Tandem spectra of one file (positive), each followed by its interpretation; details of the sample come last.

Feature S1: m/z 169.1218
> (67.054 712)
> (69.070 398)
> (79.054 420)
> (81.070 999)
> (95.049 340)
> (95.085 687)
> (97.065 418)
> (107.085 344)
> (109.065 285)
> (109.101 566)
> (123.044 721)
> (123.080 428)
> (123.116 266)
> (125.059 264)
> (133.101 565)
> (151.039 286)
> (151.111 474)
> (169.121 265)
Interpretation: Precursor loses H2O to 151.111, 2 H2O to 133.101, C2H6O to 123.080, C2H4O2 to 109.101. By mass alone: 151.111 C10H15O+, 125.059 C7H9O2+, 123.116 C9H15+, 123.080 C8H11O+, 109.101 C8H13+, 109.065 C7H9O+, 107.085 C8H11+, 97.065 C6H9O+, 95.085 C7H11+, 95.049 C6H7O+, 81.070 C6H9+, 79.054 C6H7+, 69.070 C5H9+, 67.054 C5H7+. Formula: undetermined. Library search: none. It comes off at 0.1 min.

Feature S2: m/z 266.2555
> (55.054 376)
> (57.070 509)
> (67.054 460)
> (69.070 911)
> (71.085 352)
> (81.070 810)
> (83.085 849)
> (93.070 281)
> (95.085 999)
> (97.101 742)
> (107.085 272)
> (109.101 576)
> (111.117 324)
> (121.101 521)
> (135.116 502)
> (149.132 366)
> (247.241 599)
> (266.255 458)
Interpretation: A weak lead: FA 18:1, C18H34O2, [M+H-H2O]+. The selected precursor is its M+1 isotope peak. It comes off at 0.1 min.

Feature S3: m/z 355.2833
> (57.070 240) "C4H9+"
> (67.054 538) "C5H7+"
> (69.070 350) "C5H9+"
> (81.070 878) "C6H9+"
> (83.085 419) "C6H11+"
> (93.070 251) "C7H9+"
> (95.085 999) "C7H11+"
> (97.101 304) "C7H13+"
> (109.101 619) "C8H13+"
> (121.101 432)
> (123.116 364) "C9H15+"
> (133.101 309) "C10H13+"
> (135.117 272) "C10H15+"
> (149.132 240) "C11H17+"
> (163.147 265) "C12H19+"
> (245.226 611) "C18H29+"
> (263.236 622) "C18H31O+ (C3H8O3 lost)"
> (337.273 302) "C21H37O3+ (H2O lost)"
Interpretation: Likely formula C21H38O4 ([M+H]+, ion C21H39O4+). It comes off at 0.1 min.

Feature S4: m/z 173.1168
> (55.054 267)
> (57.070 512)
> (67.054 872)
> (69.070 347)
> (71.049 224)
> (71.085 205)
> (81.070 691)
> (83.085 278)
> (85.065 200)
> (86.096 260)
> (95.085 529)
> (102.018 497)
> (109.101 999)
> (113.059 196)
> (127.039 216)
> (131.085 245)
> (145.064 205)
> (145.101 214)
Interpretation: Precursor loses CH2O2 + H2O to 109.101. By mass alone: 113.059 C6H9O2+, 109.101 C8H13+, 95.085 C7H11+, 85.065 C5H9O+, 83.085 C6H11+, 81.070 C6H9+, 71.085 C5H11+, 71.049 C4H7O+, 69.070 C5H9+, 67.054 C5H7+, 57.070 C4H9+, 55.054 C4H7+. Formula: undetermined. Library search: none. It comes off at 0.1 min.

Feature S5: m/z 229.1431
> (55.054 125) "C4H7+"
> (57.034 145) "C3H5O+"
> (57.070 326) "C4H9+"
> (67.054 577) "C5H7+"
> (69.070 199) "C5H9+"
> (71.085 167) "C5H11+"
> (81.070 203) "C6H9+"
> (83.085 170) "C6H11+"
> (89.059 139) "C4H9O2+"
> (95.085 194) "C7H11+"
> (109.101 999) "C8H13+"
> (115.964 313)
> (119.085 139) "C9H11+"
> (133.974 172)
> (168.065 226)
> (173.117 333) "C9H17O3+ (C3H4O lost)"
> (201.090 182)
> (229.140 443) "C12H21O4+ (precursor)"
Interpretation: Likely formula C12H20O4 ([M+H]+, ion C12H21O4+). It comes off at 0.2 min.

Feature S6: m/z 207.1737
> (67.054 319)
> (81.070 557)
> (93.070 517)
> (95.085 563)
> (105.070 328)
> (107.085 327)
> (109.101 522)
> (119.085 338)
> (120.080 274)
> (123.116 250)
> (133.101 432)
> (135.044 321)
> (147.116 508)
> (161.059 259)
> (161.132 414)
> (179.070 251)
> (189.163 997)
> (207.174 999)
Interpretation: Precursor loses H2O to 189.163, C2H6O to 161.132. Ranked ion formulas (unconfirmed): C14H23O+ (score 0.96, explains 79%). If C14H23O+: fragments: 189.163 C14H21+, 161.132 C12H17+, 147.116 C11H15+, 133.101 C10H13+, 123.116 C9H15+, 119.085 C9H11+, 109.101 C8H13+, 107.085 C8H11+, 105.070 C8H9+, 95.085 C7H11+, 93.070 C7H9+, 81.070 C6H9+, 67.054 C5H7+. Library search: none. It comes off at 0.2 min.

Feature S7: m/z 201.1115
> (57.070 808) "C4H9+"
> (69.070 441) "C5H9+"
> (79.054 424) "C6H7+"
> (81.070 542) "C6H9+"
> (93.070 460) "C7H9+"
> (95.085 370) "C7H11+"
> (97.065 374) "C6H9O+"
> (109.101 422) "C8H13+ (C2H4O4 lost)"
> (119.085 344) "C9H11+ (CH6O4 lost)"
> (121.101 307)
> (127.028 364)
> (137.096 412) "C9H13O+ (CH2O2 + H2O lost)"
> (144.054 332)
> (155.096 638)
> (158.081 742)
> (165.091 999) "C10H13O2+ (2 H2O lost)"
> (183.104 462)
> (201.113 311) "C10H17O4+ (precursor)"
Interpretation: Likely formula C10H16O4 ([M+H]+, ion C10H17O4+). It comes off at 0.2 min.

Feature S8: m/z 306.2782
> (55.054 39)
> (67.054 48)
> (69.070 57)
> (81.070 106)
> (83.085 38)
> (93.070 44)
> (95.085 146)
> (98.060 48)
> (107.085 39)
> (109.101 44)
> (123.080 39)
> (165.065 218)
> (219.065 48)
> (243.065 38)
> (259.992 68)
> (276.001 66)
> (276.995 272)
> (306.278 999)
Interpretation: Tentative composition C20H36NO+. It comes off at 0.2 min.

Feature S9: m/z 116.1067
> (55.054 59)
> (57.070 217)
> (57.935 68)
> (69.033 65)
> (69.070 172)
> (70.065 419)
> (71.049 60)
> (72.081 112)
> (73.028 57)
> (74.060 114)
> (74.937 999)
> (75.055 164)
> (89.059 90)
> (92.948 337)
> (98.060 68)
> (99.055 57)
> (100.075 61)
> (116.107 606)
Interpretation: Composition C6H14NO+; not identified further. May be an in-source fragment. It comes off at 0.2 min.

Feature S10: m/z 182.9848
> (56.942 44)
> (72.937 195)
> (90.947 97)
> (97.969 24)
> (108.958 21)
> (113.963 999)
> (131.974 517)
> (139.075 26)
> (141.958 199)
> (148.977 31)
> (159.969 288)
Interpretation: Likely inorganic or metal-containing ion. It comes off at 0.2 min.

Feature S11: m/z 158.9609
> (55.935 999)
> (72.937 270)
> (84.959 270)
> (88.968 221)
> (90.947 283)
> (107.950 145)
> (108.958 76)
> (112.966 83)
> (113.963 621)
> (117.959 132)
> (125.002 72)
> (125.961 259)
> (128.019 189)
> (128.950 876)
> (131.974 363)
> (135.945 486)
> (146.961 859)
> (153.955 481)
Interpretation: Likely inorganic or metal-containing ion. It comes off at 0.2 min.

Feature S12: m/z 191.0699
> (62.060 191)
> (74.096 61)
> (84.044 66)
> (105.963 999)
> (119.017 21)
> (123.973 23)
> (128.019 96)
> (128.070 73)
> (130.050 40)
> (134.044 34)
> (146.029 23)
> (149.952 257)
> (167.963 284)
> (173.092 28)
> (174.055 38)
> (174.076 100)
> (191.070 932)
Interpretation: Tentative composition C11H11O3+. A better scan would help confirm this. Some main peaks are unassigned, so the spectrum may be mixed. It comes off at 0.2 min.

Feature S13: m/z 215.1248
> (76.075 35)
> (97.051 24)
> (116.070 40)
> (116.107 71)
> (139.072 999)
> (140.077 20)
> (151.072 561)
> (153.088 66)
> (171.098 41)
> (172.096 66)
> (183.098 78) "C6H11N6O+ (CH4O lost)"
> (215.124 381) "C7H15N6O2+ (precursor)"
Interpretation: [M+H]+ of C7H14N6O2; best candidate, uncertain: 2-N,4-N-bis(methoxymethyl)-1,3,5-triazine-2,4,6-triamine, COCNc1nc(N)nc(NCOC)n1. Class: Triazines. It comes off at 0.3 min.
Ranked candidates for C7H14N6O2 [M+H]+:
67% 2-N,4-N-bis(methoxymethyl)-1,3,5-triazine-2,4,6-triamine, COCNc1nc(N)nc(NCOC)n1
10% 2-N,2-N-bis(methoxymethyl)-1,3,5-triazine-2,4,6-triamine, COCN(COC)c1nc(N)nc(N)n1
23% not listed

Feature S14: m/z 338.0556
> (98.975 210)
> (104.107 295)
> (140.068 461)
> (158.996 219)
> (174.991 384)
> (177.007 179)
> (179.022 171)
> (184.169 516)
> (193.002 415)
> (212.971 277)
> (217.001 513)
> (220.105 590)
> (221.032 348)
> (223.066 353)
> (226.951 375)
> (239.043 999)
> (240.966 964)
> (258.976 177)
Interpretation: Likely iron adduct ion: FeC13H18N2O5+. It comes off at 0.3 min.

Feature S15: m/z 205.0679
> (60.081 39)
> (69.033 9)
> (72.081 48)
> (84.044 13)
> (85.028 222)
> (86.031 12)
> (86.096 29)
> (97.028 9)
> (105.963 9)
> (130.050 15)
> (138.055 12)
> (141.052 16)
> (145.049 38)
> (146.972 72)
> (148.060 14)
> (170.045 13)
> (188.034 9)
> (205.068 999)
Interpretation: By mass alone: 148.060 C5H10NO4+, 138.055 C7H8NO2+, 130.050 C5H8NO3+, 84.044 C4H6NO+. Formula: undetermined. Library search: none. It comes off at 0.3 min.

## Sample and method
Sample origin: Alternaria
Mass spectrometer: Q Exactive
Method: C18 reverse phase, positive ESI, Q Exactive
Extract: ethyl acetate
Material: fungal culture extract
Time: 3 weeks
Dataset: Chemical and Genetic Fungal Diversity
Repository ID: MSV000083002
